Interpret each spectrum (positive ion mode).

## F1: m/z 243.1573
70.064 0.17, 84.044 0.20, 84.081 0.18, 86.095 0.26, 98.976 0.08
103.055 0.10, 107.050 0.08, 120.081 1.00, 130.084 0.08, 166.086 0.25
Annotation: By mass alone: 120.081 C8H10N+, 84.081 C5H10N+. No confident formula. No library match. tR 0.5 min.

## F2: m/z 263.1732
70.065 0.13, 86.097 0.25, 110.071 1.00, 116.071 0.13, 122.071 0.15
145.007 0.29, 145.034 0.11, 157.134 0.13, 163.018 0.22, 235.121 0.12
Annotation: By mass alone: 116.071 C5H10NO2+, 70.065 C4H8N+. No confident formula. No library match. tR 1.2 min.

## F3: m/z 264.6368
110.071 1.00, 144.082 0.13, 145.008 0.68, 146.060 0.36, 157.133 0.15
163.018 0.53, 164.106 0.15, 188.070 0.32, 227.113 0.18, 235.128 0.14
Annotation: No confident formula. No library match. tR 1.5 min.

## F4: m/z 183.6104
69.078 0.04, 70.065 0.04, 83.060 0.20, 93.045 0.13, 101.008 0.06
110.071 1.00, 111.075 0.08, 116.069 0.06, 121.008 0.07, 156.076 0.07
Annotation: No confident formula. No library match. tR 1.6 min.

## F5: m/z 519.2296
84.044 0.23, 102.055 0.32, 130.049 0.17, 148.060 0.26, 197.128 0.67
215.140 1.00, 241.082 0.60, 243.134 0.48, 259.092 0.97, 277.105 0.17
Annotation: Ion C21H35N4O11+, likely [M+H]+ of C21H34N4O11; structure open. A better scan would help confirm this. tR 1.9 min.
Assigned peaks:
m/z 84.044 C4H6NO+
m/z 102.055 C4H8NO2+
m/z 130.049 C5H8NO3+
m/z 148.060 C5H10NO4+
m/z 197.128 C10H17N2O2+
m/z 241.082 C10H13N2O5+
m/z 243.134 C11H19N2O4+
m/z 259.092 C10H15N2O6+
m/z 277.105 C13H15N3O4+•
Chance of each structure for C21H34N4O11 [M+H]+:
CC(C)CC(NC(=O)C(N)CCC(=O)O)C(=O)NC(CCC(=O)O)C(=O)NC(CCC(=O)O)C(=O)O (in silico) 0.11
other 0.89

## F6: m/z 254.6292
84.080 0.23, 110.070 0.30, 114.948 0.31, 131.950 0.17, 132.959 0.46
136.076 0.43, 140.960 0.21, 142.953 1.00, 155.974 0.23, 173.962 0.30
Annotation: Reads as inorganic or metal-containing ion. A better scan would help confirm this. tR 1.9 min.

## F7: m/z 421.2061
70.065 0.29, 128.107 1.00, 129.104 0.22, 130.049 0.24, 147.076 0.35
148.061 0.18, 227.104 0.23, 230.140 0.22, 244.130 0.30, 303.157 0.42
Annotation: By mass alone: 147.076 C5H11N2O3+, 130.049 C5H8NO3+, 128.107 C7H14NO+, 70.065 C4H8N+. No confident formula. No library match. tR 2.2 min.

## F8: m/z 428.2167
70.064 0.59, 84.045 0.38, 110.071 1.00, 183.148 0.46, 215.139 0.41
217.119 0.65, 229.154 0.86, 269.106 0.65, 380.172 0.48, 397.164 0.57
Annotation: By mass alone: 110.071 C5H8N3+, 84.045 C4H6NO+. No confident formula. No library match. tR 2.6 min.

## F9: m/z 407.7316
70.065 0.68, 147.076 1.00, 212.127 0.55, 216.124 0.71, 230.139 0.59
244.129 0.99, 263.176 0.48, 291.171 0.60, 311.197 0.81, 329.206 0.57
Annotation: By mass alone: 147.076 C5H11N2O3+, 70.065 C4H8N+. No confident formula. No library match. tR 2.7 min.

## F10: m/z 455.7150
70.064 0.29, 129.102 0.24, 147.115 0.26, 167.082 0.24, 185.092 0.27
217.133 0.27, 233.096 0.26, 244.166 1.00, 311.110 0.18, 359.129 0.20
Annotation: No confident formula. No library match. tR 2.9 min.

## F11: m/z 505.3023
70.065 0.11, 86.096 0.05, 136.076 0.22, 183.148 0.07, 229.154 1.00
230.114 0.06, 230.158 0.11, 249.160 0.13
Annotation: Tentatively CCC(C)C(NC(=O)C1CCCN1C(=O)C(NC(=O)C(N)Cc1ccc(O)cc1)C(C)CC)C(=O)O or a related isomer (C26H40N4O6, [M+H]+). tR 3.1 min.
Assigned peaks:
m/z 70.065 C4H8N+
m/z 86.096 C5H12N+
m/z 136.076 C8H10NO+
m/z 229.154 C11H21N2O3+
m/z 230.114 C9H16N3O4+
m/z 249.160 C14H21N2O2+

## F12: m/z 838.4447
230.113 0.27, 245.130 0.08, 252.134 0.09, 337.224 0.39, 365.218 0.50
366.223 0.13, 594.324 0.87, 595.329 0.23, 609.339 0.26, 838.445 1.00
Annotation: Tentatively CCC(C)C(NC(=O)C1CCCN1C(=O)CNC(=O)C1CCCN1C(=O)C(Cc1ccccc1)NC(=O)C1CCCN1)C(=O)N1CCCC1C(=O)NC(CC(N)=O)C(=O)O or a related isomer (C41H59N9O10, [M+H]+). tR 3.2 min.
Assigned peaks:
m/z 230.113 C9H16N3O4+
m/z 252.134 C12H18N3O3+
m/z 337.224 C17H29N4O3+
m/z 838.445 C41H60N9O10+ (precursor)
Chance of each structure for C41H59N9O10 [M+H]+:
CCC(C)C(NC(=O)C1CCCN1C(=O)CNC(=O)C1CCCN1C(=O)C(Cc1ccccc1)NC(=O)C1CCCN1)C(=O)N1CCCC1C(=O)NC(CC(N)=O)C(=O)O 0.52
CC(C)CC(NC(=O)C1CCCN1C(=O)CNC(=O)C1CCCN1C(=O)C(Cc1ccccc1)NC(=O)C1CCCN1)C(=O)N1CCCC1C(=O)NC(CC(N)=O)C(=O)O (in silico) 0.05
other 0.43

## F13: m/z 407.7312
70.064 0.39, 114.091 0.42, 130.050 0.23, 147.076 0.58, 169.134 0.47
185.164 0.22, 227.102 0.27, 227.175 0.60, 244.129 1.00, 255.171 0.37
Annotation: By mass alone: 169.134 C9H17N2O+, 147.076 C5H11N2O3+, 130.050 C5H8NO3+. No confident formula. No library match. tR 3.5 min.

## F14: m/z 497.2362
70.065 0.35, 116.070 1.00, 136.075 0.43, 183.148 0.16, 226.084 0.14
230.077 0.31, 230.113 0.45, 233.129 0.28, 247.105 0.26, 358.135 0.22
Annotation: By mass alone: 116.070 C5H10NO2+, 70.065 C4H8N+. No confident formula. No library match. tR 3.6 min.

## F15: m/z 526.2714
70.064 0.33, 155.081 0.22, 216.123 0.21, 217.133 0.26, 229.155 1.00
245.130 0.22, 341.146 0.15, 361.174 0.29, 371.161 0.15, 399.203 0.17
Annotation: No confident formula. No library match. tR 3.7 min.

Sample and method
Instrument: impact
Preparation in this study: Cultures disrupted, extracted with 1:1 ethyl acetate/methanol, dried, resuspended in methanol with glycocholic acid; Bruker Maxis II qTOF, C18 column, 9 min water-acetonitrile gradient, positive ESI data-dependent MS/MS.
Run details: medium: LB; run type: medium control; time: 72 h; setting: static 24-well plate, 37 C
Project: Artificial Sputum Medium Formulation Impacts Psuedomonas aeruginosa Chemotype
